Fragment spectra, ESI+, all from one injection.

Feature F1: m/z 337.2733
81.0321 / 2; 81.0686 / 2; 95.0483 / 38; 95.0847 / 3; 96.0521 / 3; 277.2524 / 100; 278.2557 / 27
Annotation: Tentative composition C21H37O3+. This ion alone may not settle the call. It comes off at 393 s.

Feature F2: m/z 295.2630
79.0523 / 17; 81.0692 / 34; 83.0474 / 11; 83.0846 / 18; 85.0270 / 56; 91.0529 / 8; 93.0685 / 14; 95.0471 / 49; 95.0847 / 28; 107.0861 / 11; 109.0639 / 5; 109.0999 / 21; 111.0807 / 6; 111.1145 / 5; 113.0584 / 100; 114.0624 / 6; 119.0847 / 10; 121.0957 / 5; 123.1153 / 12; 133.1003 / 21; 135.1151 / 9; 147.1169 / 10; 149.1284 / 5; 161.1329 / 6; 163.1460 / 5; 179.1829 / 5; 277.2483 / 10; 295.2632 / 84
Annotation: The ion is C19H35O2+. A better scan would help confirm this. It comes off at 394 s.
Annotated peaks: 295.2632 = precursor; 147.1169 = C11H15+ (C8H20O2 lost); 135.1151 = C10H15+ (C9H20O2 lost); 133.1003 = C10H13+ (C9H22O2 lost); 123.1153 = C9H15+ (C10H20O2 lost); 119.0847 = C9H11+ (C10H24O2 lost); 113.0584 = C6H9O2+ (C13H26 lost); 111.0807 = C7H11O+ (C12H24O lost); 109.0999 = C8H13+ (C11H22O2 lost); 109.0639 = C7H9O+ (C12H26O lost); 95.0847 = C7H11+; 93.0685 = C7H9+; 91.0529 = C7H7+; 85.0270 = C4H5O2+; 83.0846 = C6H11+; 81.0692 = C6H9+

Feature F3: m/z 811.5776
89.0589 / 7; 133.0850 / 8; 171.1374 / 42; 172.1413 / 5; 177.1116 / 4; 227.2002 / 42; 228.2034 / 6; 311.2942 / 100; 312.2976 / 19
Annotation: The ion is C42H83O14+. It comes off at 441 s.

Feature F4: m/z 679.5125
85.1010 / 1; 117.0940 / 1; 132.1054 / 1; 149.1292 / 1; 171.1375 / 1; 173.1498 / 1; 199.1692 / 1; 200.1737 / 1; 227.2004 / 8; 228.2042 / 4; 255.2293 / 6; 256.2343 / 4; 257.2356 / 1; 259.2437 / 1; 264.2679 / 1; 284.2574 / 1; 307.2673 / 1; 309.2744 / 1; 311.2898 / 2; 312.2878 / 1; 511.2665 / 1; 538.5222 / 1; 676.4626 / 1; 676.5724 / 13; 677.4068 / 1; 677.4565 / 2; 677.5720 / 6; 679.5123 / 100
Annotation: Fragments with one fitting formula: 171.1375 C10H19O2+, 85.1010 C6H13+. Formula: undetermined. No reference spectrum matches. It comes off at 549 s.

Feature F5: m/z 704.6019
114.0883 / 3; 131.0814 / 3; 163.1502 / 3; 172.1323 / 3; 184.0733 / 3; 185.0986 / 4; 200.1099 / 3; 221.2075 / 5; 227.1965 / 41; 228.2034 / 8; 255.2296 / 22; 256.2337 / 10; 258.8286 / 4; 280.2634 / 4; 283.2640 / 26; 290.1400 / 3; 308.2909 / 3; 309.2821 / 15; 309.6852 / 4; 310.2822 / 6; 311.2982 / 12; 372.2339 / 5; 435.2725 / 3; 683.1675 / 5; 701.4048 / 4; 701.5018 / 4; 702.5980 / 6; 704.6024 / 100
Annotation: Fragments with one fitting formula: 172.1323 C9H18NO2+. Formula: undetermined. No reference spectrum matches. It comes off at 574 s.

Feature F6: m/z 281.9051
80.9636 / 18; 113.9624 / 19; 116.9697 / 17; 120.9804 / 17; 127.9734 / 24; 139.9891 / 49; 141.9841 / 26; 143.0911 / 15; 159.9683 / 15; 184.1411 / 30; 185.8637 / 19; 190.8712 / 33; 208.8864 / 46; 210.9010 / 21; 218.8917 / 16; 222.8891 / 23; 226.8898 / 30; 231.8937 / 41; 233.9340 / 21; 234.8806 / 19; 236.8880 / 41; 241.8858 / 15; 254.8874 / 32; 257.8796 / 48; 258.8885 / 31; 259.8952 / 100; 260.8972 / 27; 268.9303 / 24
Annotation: Reads as inorganic or metal-containing ion. It comes off at 611 s.

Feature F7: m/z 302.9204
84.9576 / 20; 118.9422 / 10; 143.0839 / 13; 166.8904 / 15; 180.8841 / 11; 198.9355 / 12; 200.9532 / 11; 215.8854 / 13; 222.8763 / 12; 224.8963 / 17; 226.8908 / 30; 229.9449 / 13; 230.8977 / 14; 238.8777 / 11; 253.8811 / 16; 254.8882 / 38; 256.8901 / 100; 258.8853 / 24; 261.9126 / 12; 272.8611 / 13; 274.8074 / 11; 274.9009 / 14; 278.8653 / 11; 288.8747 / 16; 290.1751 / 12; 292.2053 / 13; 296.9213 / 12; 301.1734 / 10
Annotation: Reads as inorganic or metal-containing ion. It comes off at 613 s.

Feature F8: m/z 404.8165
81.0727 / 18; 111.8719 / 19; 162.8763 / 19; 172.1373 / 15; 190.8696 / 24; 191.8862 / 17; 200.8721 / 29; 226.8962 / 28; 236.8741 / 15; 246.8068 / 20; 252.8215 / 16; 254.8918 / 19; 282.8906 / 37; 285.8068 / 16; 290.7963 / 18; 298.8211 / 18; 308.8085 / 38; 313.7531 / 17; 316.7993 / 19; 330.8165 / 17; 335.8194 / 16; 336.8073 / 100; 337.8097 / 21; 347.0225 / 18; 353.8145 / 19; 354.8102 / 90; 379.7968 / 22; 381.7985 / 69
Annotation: Reads as inorganic or metal-containing ion. It comes off at 630 s.

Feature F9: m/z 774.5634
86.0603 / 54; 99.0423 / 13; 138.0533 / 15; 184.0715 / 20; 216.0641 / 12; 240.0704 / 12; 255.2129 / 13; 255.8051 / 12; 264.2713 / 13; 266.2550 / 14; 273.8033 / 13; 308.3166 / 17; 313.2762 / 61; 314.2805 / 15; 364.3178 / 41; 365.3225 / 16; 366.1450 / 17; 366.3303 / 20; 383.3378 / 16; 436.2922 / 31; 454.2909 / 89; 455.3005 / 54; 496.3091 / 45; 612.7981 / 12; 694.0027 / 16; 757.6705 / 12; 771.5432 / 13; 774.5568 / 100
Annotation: Tentative composition C42H81NO9P+. It comes off at 703 s.

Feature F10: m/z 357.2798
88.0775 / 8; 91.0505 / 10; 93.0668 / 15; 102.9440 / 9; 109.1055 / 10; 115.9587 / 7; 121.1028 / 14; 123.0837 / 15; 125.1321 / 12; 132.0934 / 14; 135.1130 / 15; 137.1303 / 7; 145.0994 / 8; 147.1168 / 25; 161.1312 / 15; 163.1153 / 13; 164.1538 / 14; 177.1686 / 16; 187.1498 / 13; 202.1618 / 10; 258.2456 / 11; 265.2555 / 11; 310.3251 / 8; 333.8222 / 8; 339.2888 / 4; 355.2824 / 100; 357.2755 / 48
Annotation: The ion is C24H37O2+. A better scan would help confirm this. Much of the strong signal is not assigned to this ion. It comes off at 723 s.

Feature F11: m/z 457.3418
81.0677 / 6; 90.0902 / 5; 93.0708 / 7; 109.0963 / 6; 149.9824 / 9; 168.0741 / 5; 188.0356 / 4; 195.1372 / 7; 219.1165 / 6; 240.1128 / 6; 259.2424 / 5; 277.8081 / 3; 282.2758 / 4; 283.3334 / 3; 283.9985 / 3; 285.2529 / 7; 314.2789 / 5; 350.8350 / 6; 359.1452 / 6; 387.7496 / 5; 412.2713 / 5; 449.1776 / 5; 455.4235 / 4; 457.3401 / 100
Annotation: Tentative composition C24H51NaO4P+. This ion alone may not settle the call. It comes off at 726 s.

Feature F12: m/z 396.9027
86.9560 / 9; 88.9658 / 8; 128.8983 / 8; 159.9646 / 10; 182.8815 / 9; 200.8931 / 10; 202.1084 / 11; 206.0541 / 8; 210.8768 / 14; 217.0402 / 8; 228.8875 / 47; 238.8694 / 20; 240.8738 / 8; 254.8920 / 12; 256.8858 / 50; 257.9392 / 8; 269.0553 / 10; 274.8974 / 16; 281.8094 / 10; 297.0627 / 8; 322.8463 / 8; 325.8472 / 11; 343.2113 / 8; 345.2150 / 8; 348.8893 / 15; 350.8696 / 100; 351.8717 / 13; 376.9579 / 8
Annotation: Reads as inorganic or metal-containing ion. It comes off at 769 s.

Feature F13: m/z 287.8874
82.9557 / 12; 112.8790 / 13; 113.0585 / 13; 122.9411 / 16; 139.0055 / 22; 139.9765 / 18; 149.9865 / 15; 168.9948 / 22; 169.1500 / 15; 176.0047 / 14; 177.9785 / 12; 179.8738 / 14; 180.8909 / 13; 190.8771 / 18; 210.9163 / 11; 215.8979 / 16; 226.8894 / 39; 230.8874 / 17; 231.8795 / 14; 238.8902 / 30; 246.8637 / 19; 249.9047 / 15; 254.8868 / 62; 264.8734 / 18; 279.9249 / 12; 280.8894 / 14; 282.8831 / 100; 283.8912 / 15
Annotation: Reads as inorganic or metal-containing ion. It comes off at 781 s.

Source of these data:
Sample origin: Homo sapiens
Mass spectrometer: maXis
Extract: 90% ethanol
Material: feces (swab extract)
Study: AMG 500 09202016
Repository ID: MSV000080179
